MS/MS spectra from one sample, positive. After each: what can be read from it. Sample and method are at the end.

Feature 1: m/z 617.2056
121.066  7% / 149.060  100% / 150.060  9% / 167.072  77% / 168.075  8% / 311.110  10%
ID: Ion formula probably C27H37O16+. (p = 0.51). Retention time: 7.2 min.
Peaks:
- 121.066: C8H9O+
- 149.060: C9H9O2+
- 167.072: C9H11O3+

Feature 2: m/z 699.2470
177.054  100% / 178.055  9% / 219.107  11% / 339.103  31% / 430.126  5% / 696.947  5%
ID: Ion formula probably C32H43O17+. (p = 0.78). Retention time: 8.1 min.
Peaks:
- 177.054: C10H9O3+
- 339.103: C23H15O3+

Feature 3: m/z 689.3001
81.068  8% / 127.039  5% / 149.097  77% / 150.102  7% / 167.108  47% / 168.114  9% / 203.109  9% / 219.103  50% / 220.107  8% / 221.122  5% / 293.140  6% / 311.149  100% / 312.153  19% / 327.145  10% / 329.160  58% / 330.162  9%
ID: Ion formula probably C32H49O16+. (p = 0.75). Retention time: 8.8 min.
Peaks:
- 81.068: C6H9+
- 127.039: C6H7O3+
- 149.097: C10H13O+
- 167.108: C10H15O2+
- 203.109: C13H15O2+
- 219.103: C13H15O3+
- 293.140: C16H21O5+
- 311.149: C16H23O6+
- 327.145: C16H23O7+
- 329.160: C16H25O7+

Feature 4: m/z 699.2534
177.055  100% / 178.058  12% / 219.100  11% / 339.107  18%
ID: Ion formula probably C32H43O17+. (p = 0.57). Retention time: 8.9 min.
Peaks:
- 177.055: C10H9O3+
- 219.100: C13H15O3+
- 339.107: C16H19O8+

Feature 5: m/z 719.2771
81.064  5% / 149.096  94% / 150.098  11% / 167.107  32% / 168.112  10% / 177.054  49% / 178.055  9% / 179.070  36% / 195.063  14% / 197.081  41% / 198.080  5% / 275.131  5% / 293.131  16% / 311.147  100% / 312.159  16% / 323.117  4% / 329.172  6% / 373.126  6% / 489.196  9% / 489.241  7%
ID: Ion formula probably C32H47O18+. (p = 0.81). Retention time: 9.7 min.
Peaks:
- 149.096: C10H13O+
- 167.107: C10H15O2+
- 177.054: C10H9O3+
- 179.070: C10H11O3+
- 195.063: C10H11O4+
- 197.081: C10H13O4+
- 293.131: C23H17+
- 311.147: C16H23O6+
- 329.172: C20H25O4+
- 489.196: C22H33O12+

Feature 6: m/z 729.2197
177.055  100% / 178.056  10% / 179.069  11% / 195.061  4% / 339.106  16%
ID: Ion formula probably C32H41O19+. (p = 0.65). Retention time: 9.7 min.
Peaks:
- 177.055: C10H9O3+
- 179.069: C10H11O3+
- 339.106: C16H19O8+

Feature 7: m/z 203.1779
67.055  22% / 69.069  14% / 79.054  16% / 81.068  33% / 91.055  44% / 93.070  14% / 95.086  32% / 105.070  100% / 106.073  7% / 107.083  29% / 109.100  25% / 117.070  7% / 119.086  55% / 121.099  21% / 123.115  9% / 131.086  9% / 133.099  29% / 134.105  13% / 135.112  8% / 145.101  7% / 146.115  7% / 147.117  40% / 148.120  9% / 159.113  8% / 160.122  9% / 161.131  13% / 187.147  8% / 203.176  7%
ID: Ion formula probably C15H23+. A better scan would help confirm this. (p = 0.58). Retention time: 15.9 min.
Peaks:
- 67.055: C5H7+
- 69.069: C5H9+
- 79.054: C6H7+
- 81.068: C6H9+
- 91.055: C7H7+
- 93.070: C7H9+
- 95.086: C7H11+
- 105.070: C8H9+
- 109.100: C8H13+
- 117.070: C9H9+
- 119.086: C9H11+
- 123.115: C9H15+
- 131.086: C10H11+
- 145.101: C11H13+
- 147.117: C11H15+
- 161.131: C12H17+
- 187.147: C14H19+

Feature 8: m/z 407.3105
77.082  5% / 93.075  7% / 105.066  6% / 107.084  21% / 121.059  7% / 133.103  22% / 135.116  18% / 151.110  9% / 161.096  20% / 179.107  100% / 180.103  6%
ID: C25H43O4+; most likely C25H42O4 as [M+H]+. No structure assigned. (p = 0.90). Retention time: 23.2 min.
Structure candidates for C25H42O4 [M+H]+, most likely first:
- CCCCCCCCCCCCCC(=O)OC1CC(C)(C)C2=CC(=O)OC2(C)C1 (in silico) (0.21)
- something else (0.79)
Peaks:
- 107.084: C8H11+
- 135.116: C10H15+
- 151.110: C10H15O+
- 161.096: C11H13O+
- 179.107: C11H15O2+

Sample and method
Organism: Eremophila scoparia
Acquired on: micrOTOF-Q II
This injection: material: leaf extract; phylogenetic clade: h3; setting: eremean
Title: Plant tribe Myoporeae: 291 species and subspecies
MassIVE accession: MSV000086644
